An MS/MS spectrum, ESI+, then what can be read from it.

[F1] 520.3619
strong (>30%): 520.3621 [C28H51NNaO6+ precursor]
medium (5-30%): 81.0702 [C6H9+] 93.0699 [C7H9+] 95.0856 [C7H11+] 107.0858 [C8H11+] 109.1013 [C8H13+] 119.0856 [C9H11+] 121.1015 [C9H13+] 127.0757 [C7H11O2+] 133.1012 [C10H13+] 155.0707 [C8H11O3+] 183.0665 [C9H11O4+] 297.0212 333.2415 [C19H34NaO3+]
-> C28H51NNaO6+; most likely C28H51NO6 as [M+Na]+. No structure assigned. Another ion of the same compound would help confirm this. Observed at 646 s.

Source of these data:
Source given for the study: environmental samples
Instrument: Q Exactive
Material: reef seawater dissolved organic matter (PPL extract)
Setting: coral reef, Moorea
Extract: solid-phase extraction (PPL)
Project: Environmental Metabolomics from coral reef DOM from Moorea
